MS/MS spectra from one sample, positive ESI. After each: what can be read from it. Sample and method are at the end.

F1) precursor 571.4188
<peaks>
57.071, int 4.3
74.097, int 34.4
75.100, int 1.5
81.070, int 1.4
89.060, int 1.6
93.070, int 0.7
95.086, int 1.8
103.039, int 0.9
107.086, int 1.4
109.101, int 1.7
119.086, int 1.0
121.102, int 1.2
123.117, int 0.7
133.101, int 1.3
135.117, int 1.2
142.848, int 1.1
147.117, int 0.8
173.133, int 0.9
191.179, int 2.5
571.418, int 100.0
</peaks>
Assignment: Tentative composition C30H60NaO8+. This spectrum alone may not be enough to confirm it. Retention 9.7 min.

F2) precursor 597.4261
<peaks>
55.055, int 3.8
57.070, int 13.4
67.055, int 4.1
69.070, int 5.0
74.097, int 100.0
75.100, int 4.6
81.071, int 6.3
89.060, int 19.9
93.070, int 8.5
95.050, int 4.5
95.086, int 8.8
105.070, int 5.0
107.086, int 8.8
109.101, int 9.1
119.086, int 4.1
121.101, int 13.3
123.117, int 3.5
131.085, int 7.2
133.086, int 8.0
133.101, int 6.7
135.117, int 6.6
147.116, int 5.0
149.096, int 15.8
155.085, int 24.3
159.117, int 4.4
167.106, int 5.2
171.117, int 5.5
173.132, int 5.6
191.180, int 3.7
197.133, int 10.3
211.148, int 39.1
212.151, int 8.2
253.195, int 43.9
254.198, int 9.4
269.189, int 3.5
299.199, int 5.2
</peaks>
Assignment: Formula candidates: C36H57N2O5+ (84% of fragment height). If C36H57N2O5+: peaks explained: 253.195 C19H25+, 211.148 C16H19+, 197.133 C15H17+, 173.132 C13H17+, 171.117 C13H15+, 167.106 C10H15O2+, 159.117 C12H15+, 155.085 C12H11+, 149.096 C10H13O+, 147.116 C11H15+, 131.085 C10H11+, 119.086 C9H11+, 109.101 C8H13+, 107.086 C8H11+, 105.070 C8H9+, 95.086 C7H11+, 95.050 C6H7O+, 93.070 C7H9+, 81.071 C6H9+, 74.097 C4H12N+, 69.070 C5H9+, 67.055 C5H7+, 57.070 C4H9+. Retention 9.7 min.

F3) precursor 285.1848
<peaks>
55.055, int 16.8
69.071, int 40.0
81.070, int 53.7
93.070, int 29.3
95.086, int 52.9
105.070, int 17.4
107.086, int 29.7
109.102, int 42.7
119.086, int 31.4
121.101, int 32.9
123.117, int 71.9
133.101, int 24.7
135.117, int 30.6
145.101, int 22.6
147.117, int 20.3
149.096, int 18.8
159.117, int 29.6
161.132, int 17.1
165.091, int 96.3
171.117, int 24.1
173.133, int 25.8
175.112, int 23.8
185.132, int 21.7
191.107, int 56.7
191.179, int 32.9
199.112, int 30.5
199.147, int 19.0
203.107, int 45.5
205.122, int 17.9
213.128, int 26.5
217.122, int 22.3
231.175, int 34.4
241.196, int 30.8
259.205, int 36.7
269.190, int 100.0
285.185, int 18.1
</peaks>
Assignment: The ion is C19H25O2+. (p = 0.96). Retention 9.7 min.
Peaks: m/z 55.055 C4H7+; m/z 69.071 C5H9+; m/z 81.070 C6H9+; m/z 93.070 C7H9+ (loss of C12H16O2); m/z 95.086 C7H11+ (loss of C12H14O2); m/z 105.070 C8H9+ (loss of C11H16O2); m/z 107.086 C8H11+ (loss of C11H14O2); m/z 109.102 C8H13+ (loss of C11H12O2); m/z 119.086 C9H11+ (loss of C10H14O2); m/z 123.117 C9H15+ (loss of C10H10O2); m/z 145.101 C11H13+ (loss of C8H12O2); m/z 147.117 C11H15+ (loss of C8H10O2); m/z 149.096 C10H13O+ (loss of C9H12O); m/z 159.117 C12H15+ (loss of C7H10O2); m/z 161.132 C12H17+ (loss of C7H8O2); m/z 165.091 C10H13O2+ (loss of C9H12); m/z 171.117 C13H15+ (loss of C6H10O2); m/z 173.133 C13H17+ (loss of C6H8O2); m/z 175.112 C12H15O+ (loss of C7H10O); m/z 185.132 C14H17+ (loss of C5H8O2); m/z 191.107 C12H15O2+ (loss of C7H10); m/z 199.112 C14H15O+ (loss of C5H10O); m/z 199.147 C15H19+ (loss of C4H6O2); m/z 203.107 C13H15O2+ (loss of C6H10); m/z 205.122 C13H17O2+ (loss of C6H8); m/z 213.128 C15H17O+ (loss of C4H8O); m/z 217.122 C14H17O2+ (loss of C5H8); m/z 231.175 C16H23O+ (loss of C3H2O); m/z 241.196 C18H25+ (loss of CO2); m/z 285.185 C19H25O2+ (precursor)

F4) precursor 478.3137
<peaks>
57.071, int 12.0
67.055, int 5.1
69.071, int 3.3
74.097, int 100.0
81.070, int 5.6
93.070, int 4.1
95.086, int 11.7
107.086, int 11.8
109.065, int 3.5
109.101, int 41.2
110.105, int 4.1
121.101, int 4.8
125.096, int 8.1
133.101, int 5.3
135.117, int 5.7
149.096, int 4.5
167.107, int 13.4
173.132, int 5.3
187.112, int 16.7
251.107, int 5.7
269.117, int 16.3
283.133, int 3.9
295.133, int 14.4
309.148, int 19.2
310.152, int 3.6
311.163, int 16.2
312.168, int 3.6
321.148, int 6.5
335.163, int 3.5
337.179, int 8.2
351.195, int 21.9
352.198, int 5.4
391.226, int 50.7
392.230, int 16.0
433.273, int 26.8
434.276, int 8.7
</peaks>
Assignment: Fragments with one fitting formula: 173.132 C13H17+, 125.096 C8H13O+, 109.101 C8H13+, 107.086 C8H11+, 95.086 C7H11+, 81.070 C6H9+, 74.097 C4H12N+. Retention 9.7 min.

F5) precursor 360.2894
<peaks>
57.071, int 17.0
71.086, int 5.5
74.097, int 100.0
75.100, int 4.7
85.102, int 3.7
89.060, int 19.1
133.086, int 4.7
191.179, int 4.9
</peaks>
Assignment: Tentative composition C23H38NO2+. (p = 0.80). Retention 9.7 min.
Peaks: m/z 57.071 C4H9+; m/z 71.086 C5H11+; m/z 74.097 C4H12N+; m/z 191.179 C14H23+ (loss of C9H15NO2)

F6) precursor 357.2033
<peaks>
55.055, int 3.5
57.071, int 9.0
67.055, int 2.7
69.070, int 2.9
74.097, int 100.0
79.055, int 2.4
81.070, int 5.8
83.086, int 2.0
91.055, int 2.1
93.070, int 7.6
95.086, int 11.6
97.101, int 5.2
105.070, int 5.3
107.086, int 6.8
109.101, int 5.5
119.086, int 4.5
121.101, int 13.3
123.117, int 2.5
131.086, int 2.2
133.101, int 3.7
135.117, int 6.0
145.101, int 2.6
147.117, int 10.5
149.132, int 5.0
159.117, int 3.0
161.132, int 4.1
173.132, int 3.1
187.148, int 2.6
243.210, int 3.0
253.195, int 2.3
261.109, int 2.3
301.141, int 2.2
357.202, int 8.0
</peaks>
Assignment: The ion is C20H30NaO4+. Another ion of the same compound would help confirm this. Some main peaks are unassigned, so the spectrum may be mixed. Retention 9.7 min.

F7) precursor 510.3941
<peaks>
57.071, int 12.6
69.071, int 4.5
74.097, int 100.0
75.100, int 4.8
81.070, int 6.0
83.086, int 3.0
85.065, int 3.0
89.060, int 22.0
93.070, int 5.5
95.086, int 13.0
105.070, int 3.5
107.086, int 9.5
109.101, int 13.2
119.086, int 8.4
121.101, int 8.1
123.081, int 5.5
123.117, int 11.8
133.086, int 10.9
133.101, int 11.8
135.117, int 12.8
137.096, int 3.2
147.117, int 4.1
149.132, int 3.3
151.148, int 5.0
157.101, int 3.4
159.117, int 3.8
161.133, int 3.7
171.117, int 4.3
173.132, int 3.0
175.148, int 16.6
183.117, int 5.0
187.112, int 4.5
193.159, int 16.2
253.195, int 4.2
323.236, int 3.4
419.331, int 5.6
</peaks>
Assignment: Tentative composition C33H52NO3+. (p = 0.79). Retention 9.7 min.
Peaks: m/z 57.071 C4H9+; m/z 69.071 C5H9+; m/z 81.070 C6H9+; m/z 93.070 C7H9+; m/z 95.086 C7H11+; m/z 107.086 C8H11+; m/z 109.101 C8H13+; m/z 119.086 C9H11+; m/z 123.081 C8H11O+; m/z 123.117 C9H15+; m/z 147.117 C11H15+; m/z 151.148 C11H19+; m/z 171.117 C13H15+; m/z 175.148 C13H19+; m/z 183.117 C14H15+; m/z 187.112 C13H15O+; m/z 193.159 C13H21O+; m/z 253.195 C19H25+; m/z 419.331 C30H43O+ (loss of C3H9NO2)

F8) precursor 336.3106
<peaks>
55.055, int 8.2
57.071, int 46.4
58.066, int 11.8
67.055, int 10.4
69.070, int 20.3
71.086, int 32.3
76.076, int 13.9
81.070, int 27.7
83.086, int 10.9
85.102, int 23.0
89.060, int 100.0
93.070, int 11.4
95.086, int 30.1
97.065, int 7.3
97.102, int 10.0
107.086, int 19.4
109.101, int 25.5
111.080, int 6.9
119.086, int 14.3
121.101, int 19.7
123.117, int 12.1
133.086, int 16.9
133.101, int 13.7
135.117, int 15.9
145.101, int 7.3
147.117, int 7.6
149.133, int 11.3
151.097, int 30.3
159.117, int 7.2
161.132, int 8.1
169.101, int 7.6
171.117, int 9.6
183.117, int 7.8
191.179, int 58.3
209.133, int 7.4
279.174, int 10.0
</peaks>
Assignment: Ion C18H42NO4+, likely [M+NH4]+ of C18H38O4; structure open. A better scan would help confirm this. (p = 0.86). Retention 9.7 min.
Peaks: m/z 55.055 C4H7+; m/z 57.071 C4H9+; m/z 67.055 C5H7+; m/z 69.070 C5H9+; m/z 71.086 C5H11+; m/z 81.070 C6H9+; m/z 83.086 C6H11+; m/z 85.102 C6H13+; m/z 93.070 C7H9+; m/z 95.086 C7H11+; m/z 97.065 C6H9O+; m/z 97.102 C7H13+; m/z 107.086 C8H11+; m/z 109.101 C8H13+; m/z 111.080 C7H11O+; m/z 119.086 C9H11+; m/z 123.117 C9H15+; m/z 147.117 C11H15+ (loss of C7H27NO4); m/z 149.133 C11H17+ (loss of C7H25NO4); m/z 151.097 C6H15O4+ (loss of C12H27N); m/z 161.132 C12H17+ (loss of C6H25NO4)

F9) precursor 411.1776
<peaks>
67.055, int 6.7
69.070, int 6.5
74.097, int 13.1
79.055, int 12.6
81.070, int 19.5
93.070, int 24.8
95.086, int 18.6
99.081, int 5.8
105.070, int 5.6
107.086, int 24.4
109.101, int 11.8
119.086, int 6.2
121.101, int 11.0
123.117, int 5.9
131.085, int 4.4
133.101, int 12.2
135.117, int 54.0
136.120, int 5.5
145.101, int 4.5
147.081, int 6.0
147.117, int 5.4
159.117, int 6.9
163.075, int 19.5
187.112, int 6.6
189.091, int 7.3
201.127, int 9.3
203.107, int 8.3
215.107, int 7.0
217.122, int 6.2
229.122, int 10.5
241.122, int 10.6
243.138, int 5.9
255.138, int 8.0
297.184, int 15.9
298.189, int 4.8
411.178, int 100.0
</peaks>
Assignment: Fragments with one fitting formula: 159.117 C12H15+, 147.117 C11H15+, 145.101 C11H13+, 123.117 C9H15+, 119.086 C9H11+, 109.101 C8H13+, 107.086 C8H11+, 105.070 C8H9+, 99.081 C6H11O+, 95.086 C7H11+, 93.070 C7H9+, 81.070 C6H9+, 79.055 C6H7+, 74.097 C4H12N+. Retention 9.7 min.

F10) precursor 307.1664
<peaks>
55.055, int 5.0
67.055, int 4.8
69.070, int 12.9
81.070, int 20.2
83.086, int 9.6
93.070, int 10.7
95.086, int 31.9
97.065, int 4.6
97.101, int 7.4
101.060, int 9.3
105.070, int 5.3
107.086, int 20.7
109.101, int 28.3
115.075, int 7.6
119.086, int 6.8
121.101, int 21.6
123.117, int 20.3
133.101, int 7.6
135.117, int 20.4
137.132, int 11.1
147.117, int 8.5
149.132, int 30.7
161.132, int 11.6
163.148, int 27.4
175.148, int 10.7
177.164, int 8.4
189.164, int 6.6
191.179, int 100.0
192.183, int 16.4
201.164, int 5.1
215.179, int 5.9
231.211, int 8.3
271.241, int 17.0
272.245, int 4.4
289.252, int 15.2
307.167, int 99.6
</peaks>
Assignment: Tentative composition C19H24NaO2+. Another ion of the same compound would help confirm this. (p = 0.89). Retention 9.8 min.
Peaks: m/z 55.055 C4H7+; m/z 67.055 C5H7+; m/z 69.070 C5H9+; m/z 81.070 C6H9+; m/z 83.086 C6H11+; m/z 93.070 C7H9+; m/z 95.086 C7H11+; m/z 97.065 C6H9O+; m/z 97.101 C7H13+; m/z 101.060 C5H9O2+; m/z 105.070 C8H9+; m/z 107.086 C8H11+; m/z 109.101 C8H13+ (loss of C11H11NaO2); m/z 115.075 C6H11O2+ (loss of C13H13Na); m/z 119.086 C9H11+ (loss of C10H13NaO2); m/z 123.117 C9H15+ (loss of C10H9NaO2); m/z 137.132 C10H17+ (loss of C9H7NaO2); m/z 147.117 C11H15+ (loss of C8H9NaO2); m/z 149.132 C11H17+ (loss of C8H7NaO2); m/z 161.132 C12H17+ (loss of C7H7NaO2); m/z 163.148 C12H19+ (loss of C7H5NaO2); m/z 175.148 C13H19+ (loss of C6H5NaO2); m/z 177.164 C13H21+ (loss of C6H3NaO2); m/z 189.164 C14H21+ (loss of C5H3NaO2); m/z 201.164 C15H21+ (loss of C4H3NaO2); m/z 215.179 C16H23+ (loss of C3HNaO2); m/z 307.167 C19H24NaO2+ (precursor)

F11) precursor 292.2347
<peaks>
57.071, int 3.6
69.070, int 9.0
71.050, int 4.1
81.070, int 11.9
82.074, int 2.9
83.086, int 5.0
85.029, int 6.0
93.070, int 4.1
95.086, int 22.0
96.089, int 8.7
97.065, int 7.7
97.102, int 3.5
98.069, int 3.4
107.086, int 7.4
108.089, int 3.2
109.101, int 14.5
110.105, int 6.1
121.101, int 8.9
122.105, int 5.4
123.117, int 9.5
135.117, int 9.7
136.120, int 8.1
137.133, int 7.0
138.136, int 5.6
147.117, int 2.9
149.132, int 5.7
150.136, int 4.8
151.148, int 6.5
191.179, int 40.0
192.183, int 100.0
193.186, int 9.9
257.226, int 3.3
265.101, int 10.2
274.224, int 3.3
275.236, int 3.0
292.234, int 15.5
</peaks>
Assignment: The ion is C19H31O2+. What was isolated is the M+1 isotope of that ion. Retention 9.8 min.

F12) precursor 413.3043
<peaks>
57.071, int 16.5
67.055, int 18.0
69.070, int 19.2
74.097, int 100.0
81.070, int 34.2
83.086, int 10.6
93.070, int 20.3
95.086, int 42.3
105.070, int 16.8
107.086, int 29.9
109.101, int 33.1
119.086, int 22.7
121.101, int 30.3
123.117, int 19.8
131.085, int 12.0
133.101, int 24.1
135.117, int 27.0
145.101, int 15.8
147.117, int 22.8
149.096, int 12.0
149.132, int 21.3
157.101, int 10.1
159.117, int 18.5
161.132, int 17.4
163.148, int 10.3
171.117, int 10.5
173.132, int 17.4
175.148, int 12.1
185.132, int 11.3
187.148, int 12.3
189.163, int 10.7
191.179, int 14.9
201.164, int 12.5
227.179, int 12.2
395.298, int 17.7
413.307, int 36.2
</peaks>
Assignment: The ion is C27H41O3+. Likely class: Steroids and steroid derivatives. (p = 1.00). Retention 9.8 min.
Peaks: m/z 57.071 C4H9+; m/z 67.055 C5H7+; m/z 69.070 C5H9+; m/z 81.070 C6H9+; m/z 83.086 C6H11+; m/z 93.070 C7H9+; m/z 95.086 C7H11+; m/z 105.070 C8H9+; m/z 107.086 C8H11+; m/z 109.101 C8H13+; m/z 119.086 C9H11+; m/z 123.117 C9H15+; m/z 131.085 C10H11+; m/z 145.101 C11H13+; m/z 147.117 C11H15+; m/z 149.096 C10H13O+; m/z 149.132 C11H17+; m/z 157.101 C12H13+; m/z 159.117 C12H15+; m/z 161.132 C12H17+; m/z 163.148 C12H19+; m/z 171.117 C13H15+; m/z 173.132 C13H17+; m/z 175.148 C13H19+; m/z 185.132 C14H17+; m/z 187.148 C14H19+; m/z 189.163 C14H21+; m/z 191.179 C14H23+; m/z 201.164 C15H21+; m/z 227.179 C17H23+ (loss of C10H18O3); m/z 413.307 C27H41O3+ (precursor)

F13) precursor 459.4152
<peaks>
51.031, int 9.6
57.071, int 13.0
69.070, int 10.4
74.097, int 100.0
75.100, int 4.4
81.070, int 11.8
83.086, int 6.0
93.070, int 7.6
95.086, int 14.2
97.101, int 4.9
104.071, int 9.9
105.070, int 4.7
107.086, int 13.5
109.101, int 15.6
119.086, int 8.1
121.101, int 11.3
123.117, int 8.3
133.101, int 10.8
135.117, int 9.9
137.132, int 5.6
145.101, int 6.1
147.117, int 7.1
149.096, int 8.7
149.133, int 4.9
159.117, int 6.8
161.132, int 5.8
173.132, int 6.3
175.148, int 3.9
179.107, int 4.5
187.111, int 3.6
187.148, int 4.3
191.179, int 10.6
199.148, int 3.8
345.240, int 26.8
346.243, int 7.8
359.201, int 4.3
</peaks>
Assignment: Fragments with one fitting formula: 173.132 C13H17+, 161.132 C12H17+, 159.117 C12H15+, 149.096 C10H13O+, 147.117 C11H15+, 145.101 C11H13+, 123.117 C9H15+, 119.086 C9H11+, 109.101 C8H13+, 107.086 C8H11+, 104.071 C4H10NO2+, 95.086 C7H11+, 93.070 C7H9+, 83.086 C6H11+, 81.070 C6H9+, 74.097 C4H12N+. Formula candidates: C26H55N2O4+ (75% of fragment height). Retention 9.8 min.

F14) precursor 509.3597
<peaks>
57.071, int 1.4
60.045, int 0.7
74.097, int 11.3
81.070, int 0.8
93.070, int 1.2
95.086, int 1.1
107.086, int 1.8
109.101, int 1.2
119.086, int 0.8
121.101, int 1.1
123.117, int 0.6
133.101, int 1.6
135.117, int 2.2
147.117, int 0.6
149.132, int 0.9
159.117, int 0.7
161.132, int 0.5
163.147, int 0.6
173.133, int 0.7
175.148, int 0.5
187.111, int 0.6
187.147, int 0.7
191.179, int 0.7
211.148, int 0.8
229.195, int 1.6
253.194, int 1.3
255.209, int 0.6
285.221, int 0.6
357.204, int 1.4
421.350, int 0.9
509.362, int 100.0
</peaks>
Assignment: The ion is C31H50NaO4+. Another ion of the same compound would help confirm this. Retention 9.9 min.

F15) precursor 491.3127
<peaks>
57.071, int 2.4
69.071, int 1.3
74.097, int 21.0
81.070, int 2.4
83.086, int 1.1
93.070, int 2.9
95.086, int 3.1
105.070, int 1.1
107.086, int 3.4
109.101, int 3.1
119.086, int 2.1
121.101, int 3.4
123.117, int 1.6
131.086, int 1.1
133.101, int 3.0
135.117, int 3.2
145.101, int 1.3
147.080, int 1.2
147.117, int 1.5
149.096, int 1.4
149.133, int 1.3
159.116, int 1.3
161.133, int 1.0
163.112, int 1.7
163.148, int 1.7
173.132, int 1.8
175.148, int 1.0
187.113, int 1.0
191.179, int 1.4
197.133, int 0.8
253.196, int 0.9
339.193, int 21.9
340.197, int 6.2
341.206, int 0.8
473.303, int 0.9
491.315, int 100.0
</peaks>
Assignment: Ion C30H44NaO4+, likely [M+Na]+ of C30H44O4; structure open. (p = 0.74). Retention 9.9 min.
Peaks: m/z 57.071 C4H9+; m/z 69.071 C5H9+; m/z 81.070 C6H9+; m/z 83.086 C6H11+; m/z 93.070 C7H9+; m/z 95.086 C7H11+; m/z 105.070 C8H9+; m/z 107.086 C8H11+; m/z 109.101 C8H13+; m/z 119.086 C9H11+; m/z 123.117 C9H15+; m/z 131.086 C10H11+; m/z 145.101 C11H13+; m/z 147.080 C10H11O+; m/z 147.117 C11H15+; m/z 149.096 C10H13O+; m/z 149.133 C11H17+; m/z 159.116 C12H15+; m/z 161.133 C12H17+; m/z 163.112 C11H15O+; m/z 163.148 C12H19+; m/z 173.132 C13H17+; m/z 175.148 C13H19+; m/z 187.113 C13H15O+; m/z 191.179 C14H23+; m/z 253.196 C19H25+; m/z 339.193 C20H28NaO3+ (loss of C10H16O); m/z 473.303 C30H42NaO3+ (loss of H2O); m/z 491.315 C30H44NaO4+ (precursor)
Structure candidates for C30H44O4 [M+Na]+, most likely first: 3-oxoglycyrrhetinic acid, CC1(C(=O)O)CCC2(C)CCC3(C)C(=CC(=O)C4C5(C)CCC(=O)C(C)(C)C5CCC43C)C2C1: 0.05; CC(C)C1=C2OC(C)(C)C3CC4C(C)C(O)CC5(CCC6C(C)(C)CCCC67CC45C23O7)C1=O: 0.05; other: 0.90

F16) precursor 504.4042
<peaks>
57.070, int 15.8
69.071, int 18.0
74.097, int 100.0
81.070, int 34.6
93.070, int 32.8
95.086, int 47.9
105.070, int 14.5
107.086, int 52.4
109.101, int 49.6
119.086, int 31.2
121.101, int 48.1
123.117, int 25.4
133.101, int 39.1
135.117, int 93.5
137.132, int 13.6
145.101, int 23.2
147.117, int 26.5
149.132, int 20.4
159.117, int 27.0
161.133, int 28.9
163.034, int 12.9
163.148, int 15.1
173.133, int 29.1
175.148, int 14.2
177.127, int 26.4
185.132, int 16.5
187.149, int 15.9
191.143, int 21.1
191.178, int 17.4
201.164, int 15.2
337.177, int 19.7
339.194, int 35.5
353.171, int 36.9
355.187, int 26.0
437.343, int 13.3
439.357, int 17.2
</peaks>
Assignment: Tentative composition C31H54NO4+. (p = 0.61). Retention 9.9 min.
Peaks: m/z 57.070 C4H9+; m/z 69.071 C5H9+; m/z 74.097 C4H12N+; m/z 81.070 C6H9+; m/z 93.070 C7H9+; m/z 95.086 C7H11+; m/z 105.070 C8H9+; m/z 107.086 C8H11+; m/z 109.101 C8H13+; m/z 119.086 C9H11+; m/z 123.117 C9H15+; m/z 137.132 C10H17+; m/z 145.101 C11H13+; m/z 147.117 C11H15+; m/z 149.132 C11H17+; m/z 159.117 C12H15+; m/z 161.133 C12H17+; m/z 163.148 C12H19+; m/z 173.133 C13H17+; m/z 175.148 C13H19+; m/z 177.127 C12H17O+; m/z 185.132 C14H17+; m/z 187.149 C14H19+; m/z 191.143 C13H19O+; m/z 201.164 C15H21+; m/z 437.343 C30H45O2+ (loss of CH9NO2); m/z 439.357 C30H47O2+ (loss of CH7NO2)

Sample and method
Source given for the study: environmental samples
Acquired on: Q Exactive HF
Preparation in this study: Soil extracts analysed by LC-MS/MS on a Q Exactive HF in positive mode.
Method: positive mode LC-MS/MS, Q Exactive HF
Setting: forest
Material: forest soil
Dataset: Tuebingen Forest Soil Meta-Metabolome
Keywords: Soil, Meta-Metabolome
Accession: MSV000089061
